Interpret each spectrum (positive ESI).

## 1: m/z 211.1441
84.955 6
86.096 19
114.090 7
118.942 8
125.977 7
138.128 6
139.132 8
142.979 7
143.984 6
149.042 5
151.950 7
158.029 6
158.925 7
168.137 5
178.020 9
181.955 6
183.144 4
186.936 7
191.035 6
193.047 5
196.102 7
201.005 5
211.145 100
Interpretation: Tentative composition C11H19N2O2+. This scan alone may not settle the call. tR 0.5 min.

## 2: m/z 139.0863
92.052 3
94.030 2 C5H4NO+
95.055 4
97.040 4 C4H5N2O+
97.992 4
108.041 4
108.066 3
109.076 23 C6H9N2+
110.056 4
116.947 4
120.066 3
121.075 47 C7H9N2+
122.085 3
139.087 100 C7H11N2O+ precursor
Interpretation: C7H11N2O+; most likely C7H10N2O as [M+H]+. No structure assigned. tR 0.6 min.
Candidates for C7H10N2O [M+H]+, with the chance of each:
  3-(2-methyl-1H-imidazol-5-yl)prop-2-en-1-ol, Cc1ncc(C=CCO)[nH]1: 11%
  [2-(methylamino)-3-pyridinyl]methanol, CNc1ncccc1CO: 6%
  2-(5-methylpyrimidin-2-yl)ethanol, Cc1cnc(CCO)nc1: 5%
  something else: 78%

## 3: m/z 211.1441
84.959 3
85.063 5
86.096 20 C5H12N+
94.028 3 C5H4NO+
94.055 3
98.059 12 C5H8NO+
120.985 6
127.087 5 C6H11N2O+
138.134 4
153.064 4 C7H9N2O2+
154.065 5
155.091 3
163.073 3
165.138 3 C10H17N2+
185.072 4
211.144 100 C11H19N2O2+ precursor
Interpretation: C11H19N2O2+; most likely C11H18N2O2 as [M+H]+. No structure assigned. tR 0.6 min.

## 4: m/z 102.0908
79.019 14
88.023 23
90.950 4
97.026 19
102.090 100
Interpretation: Tentative composition C5H12NO+. This scan alone may not settle the call. tR 0.6 min.

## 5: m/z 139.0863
94.071 3
96.064 3
98.987 4
108.069 3
109.076 17 C6H9N2+
110.077 7
111.039 2
111.077 3
116.999 4
117.934 3
120.995 3
121.076 46 C7H9N2+
139.086 100 C7H11N2O+ precursor
Interpretation: C7H11N2O+; most likely C7H10N2O as [M+H]+. No structure assigned. This scan alone may not settle the call. tR 0.6 min.

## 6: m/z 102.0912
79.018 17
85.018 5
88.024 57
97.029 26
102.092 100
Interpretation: Tentative composition C5H12NO+. This scan alone may not settle the call. tR 0.6 min.

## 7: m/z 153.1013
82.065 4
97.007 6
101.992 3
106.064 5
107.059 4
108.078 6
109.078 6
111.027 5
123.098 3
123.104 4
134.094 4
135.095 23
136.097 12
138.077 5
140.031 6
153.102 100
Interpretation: Ion formula C8H13N2O+; adduct and structure open. This scan alone may not settle the call. tR 0.6 min.

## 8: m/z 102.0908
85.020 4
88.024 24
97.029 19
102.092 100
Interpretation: Tentative composition C5H12NO+. This scan alone may not settle the call. tR 0.6 min.

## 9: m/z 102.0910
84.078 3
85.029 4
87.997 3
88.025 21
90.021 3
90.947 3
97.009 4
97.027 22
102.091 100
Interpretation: Tentative composition C5H12NO+. tR 0.7 min.

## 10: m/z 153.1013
81.074 9
97.987 6
109.064 5 C7H9O+
112.035 8
115.994 7
119.017 16
122.082 23
123.092 55 C7H11N2+
124.096 15
124.992 5
131.976 17
135.091 28 C8H11N2+
153.102 100 C8H13N2O+ precursor
Interpretation: C8H13N2O+; most likely C8H12N2O as [M+H]+. No structure assigned. This scan alone may not settle the call. tR 0.7 min.
Candidates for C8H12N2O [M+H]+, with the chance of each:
  2-(3,6-dimethylpyrazin-2-yl)ethanol, Cc1cnc(C)c(CCO)n1: 30%
  2-(5,6-dimethylpyrazin-2-yl)ethanol, Cc1ncc(CCO)nc1C: 6%
  Cc1cnc(CCO)c(C)n1 (in silico): 5%
  something else: 59%

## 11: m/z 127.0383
79.012 3
81.033 12 C5H5O+
82.066 3
84.957 5
98.011 5
99.046 4
99.091 2
101.019 3
102.973 4
109.027 42 C6H5O2+
109.065 4
109.101 3
110.061 3
125.023 3
127.038 100 C6H7O3+ precursor
Interpretation: Ion formula C6H7O3+; adduct and structure open. This scan alone may not settle the call. tR 0.7 min.

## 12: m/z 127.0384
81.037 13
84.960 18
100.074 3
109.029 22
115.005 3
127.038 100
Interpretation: Tentative composition C6H7O3+. tR 0.7 min.

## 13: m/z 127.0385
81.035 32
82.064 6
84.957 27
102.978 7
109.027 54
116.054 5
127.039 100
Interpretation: Ion formula C6H7O3+; adduct and structure open. This scan alone may not settle the call. tR 0.7 min.

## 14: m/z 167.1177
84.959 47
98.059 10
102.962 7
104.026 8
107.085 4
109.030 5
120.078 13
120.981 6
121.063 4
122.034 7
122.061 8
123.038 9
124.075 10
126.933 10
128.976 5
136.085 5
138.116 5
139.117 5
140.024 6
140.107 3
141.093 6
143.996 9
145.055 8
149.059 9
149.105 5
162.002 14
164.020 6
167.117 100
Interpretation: Tentative composition C9H15N2O+. This scan alone may not settle the call. tR 0.7 min.

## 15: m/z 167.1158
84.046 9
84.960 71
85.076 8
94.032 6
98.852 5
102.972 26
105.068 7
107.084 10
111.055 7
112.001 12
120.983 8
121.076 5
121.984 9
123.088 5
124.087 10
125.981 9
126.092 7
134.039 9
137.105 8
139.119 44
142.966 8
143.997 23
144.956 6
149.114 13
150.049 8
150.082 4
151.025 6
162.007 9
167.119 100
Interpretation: Precursor loses CH2O to 137.105. tR 0.7 min.

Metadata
Acquired on: maXis 4G
Run type: blank
Title: AMG Bloom Attack
Keywords: bacteria, cultures, bloom
Repository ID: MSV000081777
